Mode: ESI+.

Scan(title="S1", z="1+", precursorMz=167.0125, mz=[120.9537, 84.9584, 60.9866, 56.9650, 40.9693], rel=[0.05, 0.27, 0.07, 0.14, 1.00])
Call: Reads as inorganic or metal-containing ion. Confidence 0.80. tR 0.6 min.

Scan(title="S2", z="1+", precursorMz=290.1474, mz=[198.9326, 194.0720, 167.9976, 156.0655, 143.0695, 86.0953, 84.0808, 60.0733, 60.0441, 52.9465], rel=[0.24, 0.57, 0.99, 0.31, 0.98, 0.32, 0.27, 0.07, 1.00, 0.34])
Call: C13H21N3NaO3+; most likely C13H21N3O3 as [M+Na]+. No structure assigned. Class: Carboxylic acids and derivatives. This ion alone may not settle the call. Confidence 0.88. tR 3.0 min.
Peak assignments: 60.0441 C2H6NO+; 84.0808 C5H10N+; 86.0953 C5H12N+; 143.0695 C7H11O3+; 156.0655 C7H10NO3+

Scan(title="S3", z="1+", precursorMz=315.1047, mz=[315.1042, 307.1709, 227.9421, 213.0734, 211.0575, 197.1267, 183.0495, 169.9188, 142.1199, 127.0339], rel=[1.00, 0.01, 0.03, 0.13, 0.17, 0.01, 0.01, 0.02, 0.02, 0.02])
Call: Ion formula probably C12H20NaO8+. Confidence 0.89. tR 3.8 min.
Peak assignments: 183.0495 C5H11O7+; 211.0575 C8H12NaO5+; 213.0734 C8H14NaO5+; 315.1042 C12H20NaO8+ (precursor)

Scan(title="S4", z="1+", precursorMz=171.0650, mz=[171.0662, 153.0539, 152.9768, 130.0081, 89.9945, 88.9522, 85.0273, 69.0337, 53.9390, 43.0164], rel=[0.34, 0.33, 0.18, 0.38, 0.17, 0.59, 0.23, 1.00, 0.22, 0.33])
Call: C8H11O4+; most likely C8H10O4 as [M+H]+. No structure assigned. tR 3.8 min.

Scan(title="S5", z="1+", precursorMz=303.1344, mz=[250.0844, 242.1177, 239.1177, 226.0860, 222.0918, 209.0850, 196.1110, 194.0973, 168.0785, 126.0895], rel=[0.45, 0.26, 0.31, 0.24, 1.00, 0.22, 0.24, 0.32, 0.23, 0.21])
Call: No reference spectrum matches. Formula: undetermined. Losses from the precursor: CH2O2 + H2O to 239.1177. tR 4.1 min.

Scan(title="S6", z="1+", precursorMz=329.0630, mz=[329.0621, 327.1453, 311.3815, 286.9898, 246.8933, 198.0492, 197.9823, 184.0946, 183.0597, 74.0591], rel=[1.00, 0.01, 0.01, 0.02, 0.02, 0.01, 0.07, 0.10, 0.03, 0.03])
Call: Ion formula probably C12H18KO8+. This ion alone may not settle the call. tR 4.3 min.

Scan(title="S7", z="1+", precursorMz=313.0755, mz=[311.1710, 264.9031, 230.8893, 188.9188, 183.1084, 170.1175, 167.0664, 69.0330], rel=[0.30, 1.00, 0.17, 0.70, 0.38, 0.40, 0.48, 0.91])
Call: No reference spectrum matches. Formula: undetermined. Fragments with one fitting formula: 69.0330 C4H5O+. tR 4.6 min.

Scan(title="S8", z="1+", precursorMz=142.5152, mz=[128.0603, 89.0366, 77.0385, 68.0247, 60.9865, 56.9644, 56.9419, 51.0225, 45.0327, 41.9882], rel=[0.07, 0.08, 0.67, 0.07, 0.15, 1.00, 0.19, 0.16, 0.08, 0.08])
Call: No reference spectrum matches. Formula: undetermined. tR 4.9 min.

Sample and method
Sample origin: Aspergillus section Flavi
Mass spectrometer: Agilent Quadrupole Time-of-Flight LC/MS
Preparation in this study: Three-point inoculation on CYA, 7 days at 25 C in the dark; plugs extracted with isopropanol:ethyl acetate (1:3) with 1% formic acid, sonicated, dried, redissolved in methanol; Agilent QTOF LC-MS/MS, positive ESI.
Material: agar culture plugs
Medium: Czapek yeast agar (CYA)
Time: 7 days
Extract: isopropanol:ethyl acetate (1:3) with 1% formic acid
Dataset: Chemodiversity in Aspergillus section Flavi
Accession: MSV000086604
